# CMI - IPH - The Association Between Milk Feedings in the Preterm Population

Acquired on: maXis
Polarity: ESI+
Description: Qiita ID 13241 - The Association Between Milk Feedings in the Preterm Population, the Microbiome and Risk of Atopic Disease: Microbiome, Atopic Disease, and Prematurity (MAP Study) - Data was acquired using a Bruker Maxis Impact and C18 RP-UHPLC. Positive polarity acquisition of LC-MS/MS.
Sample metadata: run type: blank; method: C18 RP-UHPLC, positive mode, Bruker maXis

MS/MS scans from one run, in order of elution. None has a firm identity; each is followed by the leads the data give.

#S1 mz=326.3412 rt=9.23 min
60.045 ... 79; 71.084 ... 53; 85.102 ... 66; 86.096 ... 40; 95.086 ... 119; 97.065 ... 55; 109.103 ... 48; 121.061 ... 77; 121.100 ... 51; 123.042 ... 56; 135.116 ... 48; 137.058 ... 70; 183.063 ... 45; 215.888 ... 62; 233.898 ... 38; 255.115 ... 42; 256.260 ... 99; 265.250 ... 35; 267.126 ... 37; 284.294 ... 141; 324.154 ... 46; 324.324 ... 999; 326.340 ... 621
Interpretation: Best ion formula, uncertain: C21H44NO+.

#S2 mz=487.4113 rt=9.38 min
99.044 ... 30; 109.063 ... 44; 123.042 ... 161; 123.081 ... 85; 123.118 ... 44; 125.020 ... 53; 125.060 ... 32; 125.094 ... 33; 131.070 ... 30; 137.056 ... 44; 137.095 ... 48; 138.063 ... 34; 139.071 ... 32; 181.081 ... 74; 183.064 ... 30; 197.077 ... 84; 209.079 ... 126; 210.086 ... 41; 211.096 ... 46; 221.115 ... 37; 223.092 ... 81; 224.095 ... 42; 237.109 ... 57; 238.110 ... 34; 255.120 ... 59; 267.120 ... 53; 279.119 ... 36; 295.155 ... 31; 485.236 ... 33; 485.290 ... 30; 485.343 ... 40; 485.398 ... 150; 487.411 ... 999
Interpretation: Low-mass fragments fit 125.060 C7H9O2+, 123.081 C8H11O+, 99.044 C5H7O2+. Formula: undetermined. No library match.

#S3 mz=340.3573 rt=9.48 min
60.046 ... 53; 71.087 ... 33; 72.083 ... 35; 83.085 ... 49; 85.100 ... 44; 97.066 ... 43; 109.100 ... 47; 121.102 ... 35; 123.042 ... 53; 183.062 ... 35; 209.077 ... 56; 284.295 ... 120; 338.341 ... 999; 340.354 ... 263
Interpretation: Likely formula C22H45NO ([M+H]+, ion C22H46NO+).

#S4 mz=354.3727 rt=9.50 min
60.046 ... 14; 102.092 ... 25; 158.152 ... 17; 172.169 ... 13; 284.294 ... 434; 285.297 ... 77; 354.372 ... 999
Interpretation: Likely formula C23H47NO ([M+H]+, ion C23H48NO+). (p = 0.98).
Ranked candidates for C23H47NO [M+H]+: 0.30 amylamine-C18:0, CCCCCCCCCCCCCCCCCC(=O)NCCCCC | 0.14 N-(3-methylbutyl)octadecanamide, CCCCCCCCCCCCCCCCCC(=O)NCCC(C)C | 0.05 CCCCCNC(=O)CCCCCCCCCCCCCCC(C)C (in silico) | 0.04 CCCCCCCCCCCCCCCCCC(=O)NCC(C)CC (in silico) | 0.47 something else
Assigned peaks: 102.092 C5H12NO+ | 284.294 C18H38NO+ | 354.372 precursor

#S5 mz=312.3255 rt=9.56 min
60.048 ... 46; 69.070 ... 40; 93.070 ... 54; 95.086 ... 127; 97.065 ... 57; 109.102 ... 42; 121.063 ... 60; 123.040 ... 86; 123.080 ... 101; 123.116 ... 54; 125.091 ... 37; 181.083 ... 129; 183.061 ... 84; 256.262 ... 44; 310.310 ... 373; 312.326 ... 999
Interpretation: Likely formula C20H41NO ([M+H]+, ion C20H42NO+).

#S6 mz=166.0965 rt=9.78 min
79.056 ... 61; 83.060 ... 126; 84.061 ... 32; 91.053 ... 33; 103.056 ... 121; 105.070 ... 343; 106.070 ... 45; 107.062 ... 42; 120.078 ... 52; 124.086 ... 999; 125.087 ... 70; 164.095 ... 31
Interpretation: Best ion formula, uncertain: C8H12N3O+. (p = 0.63).
Assigned peaks: 83.060 C4H7N2+ | 124.086 C6H10N3+

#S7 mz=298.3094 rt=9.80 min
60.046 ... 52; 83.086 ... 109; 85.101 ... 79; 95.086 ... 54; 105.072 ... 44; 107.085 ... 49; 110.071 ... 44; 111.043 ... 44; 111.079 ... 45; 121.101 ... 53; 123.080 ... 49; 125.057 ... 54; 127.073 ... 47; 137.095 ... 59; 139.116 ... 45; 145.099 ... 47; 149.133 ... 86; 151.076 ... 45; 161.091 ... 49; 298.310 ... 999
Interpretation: Best ion formula, uncertain: C19H40NO+. A better scan would help confirm this.

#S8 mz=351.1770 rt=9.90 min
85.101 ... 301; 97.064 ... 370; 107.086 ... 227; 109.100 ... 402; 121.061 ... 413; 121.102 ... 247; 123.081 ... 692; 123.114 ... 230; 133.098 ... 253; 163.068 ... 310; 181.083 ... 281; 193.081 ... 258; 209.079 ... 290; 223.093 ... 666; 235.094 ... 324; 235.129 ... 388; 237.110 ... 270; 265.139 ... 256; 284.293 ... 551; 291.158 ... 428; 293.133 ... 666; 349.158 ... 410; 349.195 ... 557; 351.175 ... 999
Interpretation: Best ion formula, uncertain: C17H28NaO6+. A better scan would help confirm this. (p = 0.74).
Assigned peaks: 85.101 C6H13+ | 97.064 C6H9O+ | 107.086 C8H11+ | 109.100 C8H13+ | 121.102 C9H13+ | 123.081 C8H11O+ | 181.083 C8H14NaO3+ | 223.093 C10H16NaO4+ | 235.094 C11H16NaO4+ | 235.129 C12H20NaO3+ | 265.139 C13H22NaO4+ | 351.175 precursor
